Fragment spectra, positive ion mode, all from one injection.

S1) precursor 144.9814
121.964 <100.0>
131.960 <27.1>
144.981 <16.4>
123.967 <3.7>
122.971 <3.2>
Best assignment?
Reads as inorganic or metal-containing ion. Confidence 0.80. RT 10.3 min.

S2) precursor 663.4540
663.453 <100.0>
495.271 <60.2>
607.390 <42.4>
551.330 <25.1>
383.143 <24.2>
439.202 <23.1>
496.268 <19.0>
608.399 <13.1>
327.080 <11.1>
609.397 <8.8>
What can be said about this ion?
Ion formula C42H64O4P+; adduct and structure open. This scan alone may not settle the call. RT 10.0 min.

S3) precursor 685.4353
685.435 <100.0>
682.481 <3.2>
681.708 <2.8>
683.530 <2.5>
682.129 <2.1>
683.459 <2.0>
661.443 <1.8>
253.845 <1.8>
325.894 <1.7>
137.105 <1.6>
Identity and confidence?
Ion formula C42H63NaO4P+; adduct and structure open. Another ion of the same compound would help confirm this. RT 10.0 min.

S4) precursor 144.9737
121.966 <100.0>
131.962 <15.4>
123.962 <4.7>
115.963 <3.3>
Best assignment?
Reads as inorganic or metal-containing ion. Confidence 0.80. RT 9.7 min.

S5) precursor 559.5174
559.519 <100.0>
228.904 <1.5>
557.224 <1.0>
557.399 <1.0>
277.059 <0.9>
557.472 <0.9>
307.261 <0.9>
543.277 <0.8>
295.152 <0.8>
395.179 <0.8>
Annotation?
Best ion formula, uncertain: C34H68N2NaO2+. Another ion of the same compound would help confirm this. RT 10.4 min.

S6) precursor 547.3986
305.139 <100.0> C17H21O5+
193.013 <46.0> C9H5O5+
545.391 <37.5>
544.388 <35.7>
323.148 <32.7> C17H23O6+
324.154 <11.8>
370.971 <11.8>
137.023 <10.3> C7H5O3+
525.417 <10.3>
244.925 <10.0>
What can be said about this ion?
C33H55O6+; most likely C33H54O6 as [M+H]+. No structure assigned. Class: Benzene and substituted derivatives. Confidence 0.82. RT 9.6 min.
Ranked candidates for C33H54O6 [M+H]+: trioctyl benzene-1,2,4-tricarboxylate, CCCCCCCCOC(=O)c1ccc(C(=O)OCCCCCCCC)c(C(=O)OCCCCCCCC)c1: 37%; Tris(2-ethylhexyl)trimellitate, CCCCC(CC)COC(=O)c1ccc(C(=O)OCC(CC)CCCC)c(C(=O)OCC(CC)CCCC)c1: 22%; tris(6-methylheptyl) benzene-1,2,4-tricarboxylate, CC(C)CCCCCOC(=O)c1ccc(C(=O)OCCCCCC(C)C)c(C(=O)OCCCCCC(C)C)c1: 6%; other: 35%

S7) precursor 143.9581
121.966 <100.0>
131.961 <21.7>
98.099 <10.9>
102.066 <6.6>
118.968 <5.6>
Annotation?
Reads as inorganic or metal-containing ion. Confidence 0.65. RT 9.7 min.

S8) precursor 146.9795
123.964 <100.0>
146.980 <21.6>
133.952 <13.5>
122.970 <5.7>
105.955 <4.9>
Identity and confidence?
Reads as inorganic or metal-containing ion. Confidence 0.80. RT 9.8 min.

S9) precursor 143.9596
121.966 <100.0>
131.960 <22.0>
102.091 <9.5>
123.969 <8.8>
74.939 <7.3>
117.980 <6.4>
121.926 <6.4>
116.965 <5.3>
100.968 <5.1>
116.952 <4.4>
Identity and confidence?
Reads as inorganic or metal-containing ion. Confidence 0.80. RT 10.2 min.

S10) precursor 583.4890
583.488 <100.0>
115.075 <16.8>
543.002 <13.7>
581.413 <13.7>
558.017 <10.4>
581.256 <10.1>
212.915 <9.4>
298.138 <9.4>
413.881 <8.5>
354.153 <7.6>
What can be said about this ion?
Ion formula C33H68NaO6+; adduct and structure open. Another ion of the same compound would help confirm this. RT 9.7 min.
